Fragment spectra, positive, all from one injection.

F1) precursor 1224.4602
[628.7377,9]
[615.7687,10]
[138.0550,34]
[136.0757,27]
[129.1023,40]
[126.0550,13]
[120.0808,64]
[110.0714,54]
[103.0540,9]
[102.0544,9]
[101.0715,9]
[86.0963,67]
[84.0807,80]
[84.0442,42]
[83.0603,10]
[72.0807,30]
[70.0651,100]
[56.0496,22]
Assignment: Small ions: 138.0550 C7H8NO2+, 129.1023 C6H13N2O+, 120.0808 C8H10N+, 110.0714 C5H8N3+, 86.0963 C5H12N+, 84.0807 C5H10N+, 84.0442 C4H6NO+, 70.0651 C4H8N+. Often a marker: 120.0808 (phenylalanine immonium), 110.0714 (histidine immonium), 86.0963 (leucine or isoleucine immonium); isomers are possible. RT = 320 s

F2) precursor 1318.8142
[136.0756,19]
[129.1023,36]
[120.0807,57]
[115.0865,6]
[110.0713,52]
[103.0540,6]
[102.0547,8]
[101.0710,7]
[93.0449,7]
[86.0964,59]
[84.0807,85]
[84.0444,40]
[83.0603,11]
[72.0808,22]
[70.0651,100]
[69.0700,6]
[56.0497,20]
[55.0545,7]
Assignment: Small ions: 129.1023 C6H13N2O+, 120.0807 C8H10N+, 110.0713 C5H8N3+, 86.0964 C5H12N+, 84.0807 C5H10N+, 84.0444 C4H6NO+, 72.0808 C4H10N+, 70.0651 C4H8N+. Often a marker: 120.0807 (phenylalanine immonium), 110.0713 (histidine immonium), 86.0964 (leucine or isoleucine immonium); isomers are possible. RT = 322 s

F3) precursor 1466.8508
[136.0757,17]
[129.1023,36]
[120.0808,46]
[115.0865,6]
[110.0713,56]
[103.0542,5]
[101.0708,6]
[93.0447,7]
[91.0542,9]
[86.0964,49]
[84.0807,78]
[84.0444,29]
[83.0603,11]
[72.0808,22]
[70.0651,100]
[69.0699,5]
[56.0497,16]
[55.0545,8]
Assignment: Small ions: 129.1023 C6H13N2O+, 120.0808 C8H10N+, 110.0713 C5H8N3+, 86.0964 C5H12N+, 84.0807 C5H10N+, 84.0444 C4H6NO+, 72.0808 C4H10N+, 70.0651 C4H8N+. Often a marker: 120.0808 (phenylalanine immonium), 110.0713 (histidine immonium), 86.0964 (leucine or isoleucine immonium); isomers are possible. RT = 321 s

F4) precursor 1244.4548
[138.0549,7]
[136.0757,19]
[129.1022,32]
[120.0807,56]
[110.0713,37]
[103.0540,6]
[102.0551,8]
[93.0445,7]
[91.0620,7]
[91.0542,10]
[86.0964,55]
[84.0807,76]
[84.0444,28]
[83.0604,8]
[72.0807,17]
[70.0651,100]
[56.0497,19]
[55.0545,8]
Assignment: Small ions: 136.0757 C8H10NO+, 129.1022 C6H13N2O+, 120.0807 C8H10N+, 110.0713 C5H8N3+, 86.0964 C5H12N+, 84.0807 C5H10N+, 84.0444 C4H6NO+, 70.0651 C4H8N+. Often a marker: 136.0757 (tyrosine immonium), 120.0807 (phenylalanine immonium), 110.0713 (histidine immonium); isomers are possible. RT = 323 s

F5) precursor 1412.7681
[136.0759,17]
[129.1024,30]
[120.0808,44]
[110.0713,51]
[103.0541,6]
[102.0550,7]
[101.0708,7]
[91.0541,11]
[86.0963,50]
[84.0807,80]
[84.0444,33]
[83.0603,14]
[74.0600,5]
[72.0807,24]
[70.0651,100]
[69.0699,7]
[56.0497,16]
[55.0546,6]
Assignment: Small ions: 129.1024 C6H13N2O+, 120.0808 C8H10N+, 110.0713 C5H8N3+, 86.0963 C5H12N+, 84.0807 C5H10N+, 84.0444 C4H6NO+, 72.0807 C4H10N+, 70.0651 C4H8N+. Often a marker: 120.0808 (phenylalanine immonium), 110.0713 (histidine immonium), 86.0963 (leucine or isoleucine immonium); isomers are possible. RT = 324 s

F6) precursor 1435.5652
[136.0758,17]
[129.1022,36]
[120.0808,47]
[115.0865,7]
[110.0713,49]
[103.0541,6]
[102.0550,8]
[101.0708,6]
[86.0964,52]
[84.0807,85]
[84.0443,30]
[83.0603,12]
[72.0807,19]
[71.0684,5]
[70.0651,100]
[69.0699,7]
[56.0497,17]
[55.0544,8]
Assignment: Small ions: 129.1022 C6H13N2O+, 120.0808 C8H10N+, 110.0713 C5H8N3+, 86.0964 C5H12N+, 84.0807 C5H10N+, 84.0443 C4H6NO+, 72.0807 C4H10N+, 70.0651 C4H8N+. Often a marker: 120.0808 (phenylalanine immonium), 110.0713 (histidine immonium), 86.0964 (leucine or isoleucine immonium); isomers are possible. RT = 323 s

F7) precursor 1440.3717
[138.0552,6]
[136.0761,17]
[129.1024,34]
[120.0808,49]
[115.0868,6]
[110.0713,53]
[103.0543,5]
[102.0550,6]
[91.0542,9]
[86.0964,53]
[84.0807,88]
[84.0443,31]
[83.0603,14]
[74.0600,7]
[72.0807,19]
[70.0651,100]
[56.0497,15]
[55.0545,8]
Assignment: Small ions: 129.1024 C6H13N2O+, 120.0808 C8H10N+, 110.0713 C5H8N3+, 86.0964 C5H12N+, 84.0807 C5H10N+, 84.0443 C4H6NO+, 72.0807 C4H10N+, 70.0651 C4H8N+. Often a marker: 120.0808 (phenylalanine immonium), 110.0713 (histidine immonium), 86.0964 (leucine or isoleucine immonium); isomers are possible. RT = 321 s

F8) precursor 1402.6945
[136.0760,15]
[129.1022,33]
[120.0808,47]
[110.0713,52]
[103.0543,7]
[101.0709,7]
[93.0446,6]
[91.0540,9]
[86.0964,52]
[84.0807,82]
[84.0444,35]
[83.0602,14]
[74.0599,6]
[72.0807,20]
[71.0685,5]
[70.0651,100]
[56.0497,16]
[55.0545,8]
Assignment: Small ions: 129.1022 C6H13N2O+, 120.0808 C8H10N+, 110.0713 C5H8N3+, 86.0964 C5H12N+, 84.0807 C5H10N+, 84.0444 C4H6NO+, 72.0807 C4H10N+, 70.0651 C4H8N+. Often a marker: 120.0808 (phenylalanine immonium), 110.0713 (histidine immonium), 86.0964 (leucine or isoleucine immonium); isomers are possible. RT = 322 s

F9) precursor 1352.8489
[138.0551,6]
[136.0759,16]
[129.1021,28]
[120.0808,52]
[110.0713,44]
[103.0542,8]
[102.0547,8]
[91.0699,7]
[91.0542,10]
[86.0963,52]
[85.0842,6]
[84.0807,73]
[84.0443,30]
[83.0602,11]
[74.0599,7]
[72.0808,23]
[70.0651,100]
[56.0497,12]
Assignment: Small ions: 129.1021 C6H13N2O+, 120.0808 C8H10N+, 110.0713 C5H8N3+, 86.0963 C5H12N+, 84.0807 C5H10N+, 84.0443 C4H6NO+, 72.0808 C4H10N+, 70.0651 C4H8N+. Often a marker: 120.0808 (phenylalanine immonium), 110.0713 (histidine immonium), 86.0963 (leucine or isoleucine immonium); isomers are possible. RT = 320 s

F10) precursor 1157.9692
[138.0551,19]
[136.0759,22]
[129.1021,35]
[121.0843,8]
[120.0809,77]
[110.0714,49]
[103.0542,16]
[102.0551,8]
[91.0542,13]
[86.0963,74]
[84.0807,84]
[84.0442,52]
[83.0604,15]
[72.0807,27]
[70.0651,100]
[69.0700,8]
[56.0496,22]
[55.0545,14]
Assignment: Small ions: 129.1021 C6H13N2O+, 120.0809 C8H10N+, 110.0714 C5H8N3+, 86.0963 C5H12N+, 84.0807 C5H10N+, 84.0442 C4H6NO+, 72.0807 C4H10N+, 70.0651 C4H8N+. Often a marker: 120.0809 (phenylalanine immonium), 110.0714 (histidine immonium), 86.0963 (leucine or isoleucine immonium); isomers are possible. RT = 322 s

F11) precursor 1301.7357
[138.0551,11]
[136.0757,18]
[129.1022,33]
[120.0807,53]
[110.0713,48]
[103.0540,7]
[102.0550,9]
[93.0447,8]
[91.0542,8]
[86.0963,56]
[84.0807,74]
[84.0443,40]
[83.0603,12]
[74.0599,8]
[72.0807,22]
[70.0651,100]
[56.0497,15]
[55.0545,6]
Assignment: Small ions: 129.1022 C6H13N2O+, 120.0807 C8H10N+, 110.0713 C5H8N3+, 86.0963 C5H12N+, 84.0807 C5H10N+, 84.0443 C4H6NO+, 72.0807 C4H10N+, 70.0651 C4H8N+. Often a marker: 120.0807 (phenylalanine immonium), 110.0713 (histidine immonium), 86.0963 (leucine or isoleucine immonium); isomers are possible. RT = 320 s

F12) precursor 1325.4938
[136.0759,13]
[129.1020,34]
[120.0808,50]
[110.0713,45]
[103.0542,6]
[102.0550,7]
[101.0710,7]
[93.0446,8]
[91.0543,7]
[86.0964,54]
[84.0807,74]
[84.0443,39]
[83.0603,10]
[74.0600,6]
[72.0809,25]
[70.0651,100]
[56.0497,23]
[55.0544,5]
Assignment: Small ions: 129.1020 C6H13N2O+, 120.0808 C8H10N+, 110.0713 C5H8N3+, 86.0964 C5H12N+, 84.0807 C5H10N+, 84.0443 C4H6NO+, 72.0809 C4H10N+, 70.0651 C4H8N+. Often a marker: 120.0808 (phenylalanine immonium), 110.0713 (histidine immonium), 86.0964 (leucine or isoleucine immonium); isomers are possible. RT = 325 s

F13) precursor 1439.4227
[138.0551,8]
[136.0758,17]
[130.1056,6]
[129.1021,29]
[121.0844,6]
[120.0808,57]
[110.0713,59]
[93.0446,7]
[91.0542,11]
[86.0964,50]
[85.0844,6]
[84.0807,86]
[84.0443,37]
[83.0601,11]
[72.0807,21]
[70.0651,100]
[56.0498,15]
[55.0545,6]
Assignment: Small ions: 129.1021 C6H13N2O+, 120.0808 C8H10N+, 110.0713 C5H8N3+, 86.0964 C5H12N+, 84.0807 C5H10N+, 84.0443 C4H6NO+, 72.0807 C4H10N+, 70.0651 C4H8N+. Often a marker: 120.0808 (phenylalanine immonium), 110.0713 (histidine immonium), 86.0964 (leucine or isoleucine immonium); isomers are possible. RT = 323 s

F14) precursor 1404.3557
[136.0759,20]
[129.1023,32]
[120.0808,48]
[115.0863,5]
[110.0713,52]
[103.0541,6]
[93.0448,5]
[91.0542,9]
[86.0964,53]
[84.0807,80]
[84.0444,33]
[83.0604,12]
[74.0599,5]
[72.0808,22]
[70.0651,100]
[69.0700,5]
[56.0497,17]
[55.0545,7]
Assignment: Small ions: 129.1023 C6H13N2O+, 120.0808 C8H10N+, 110.0713 C5H8N3+, 86.0964 C5H12N+, 84.0807 C5H10N+, 84.0444 C4H6NO+, 72.0808 C4H10N+, 70.0651 C4H8N+. Often a marker: 120.0808 (phenylalanine immonium), 110.0713 (histidine immonium), 86.0964 (leucine or isoleucine immonium); isomers are possible. RT = 324 s

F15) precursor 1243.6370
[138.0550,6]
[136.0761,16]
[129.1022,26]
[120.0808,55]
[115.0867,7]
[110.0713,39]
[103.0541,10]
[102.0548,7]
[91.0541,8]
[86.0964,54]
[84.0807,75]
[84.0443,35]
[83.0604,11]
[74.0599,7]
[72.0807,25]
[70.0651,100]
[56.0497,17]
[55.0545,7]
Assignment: Small ions: 129.1022 C6H13N2O+, 120.0808 C8H10N+, 110.0713 C5H8N3+, 86.0964 C5H12N+, 84.0807 C5H10N+, 84.0443 C4H6NO+, 72.0807 C4H10N+, 70.0651 C4H8N+. Often a marker: 120.0808 (phenylalanine immonium), 110.0713 (histidine immonium), 86.0964 (leucine or isoleucine immonium); isomers are possible. RT = 320 s

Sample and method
Organism or sample type: Mus musculus
Acquired on: Q Exactive
Study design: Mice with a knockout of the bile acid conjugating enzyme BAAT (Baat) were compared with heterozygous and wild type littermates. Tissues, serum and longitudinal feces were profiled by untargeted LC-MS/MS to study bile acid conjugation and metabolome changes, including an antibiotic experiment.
Extract: 70% methanol
Material: blood serum
Project: BAAT knockout mouse metabolome
Tags: Mouse, bile acid, BAAT
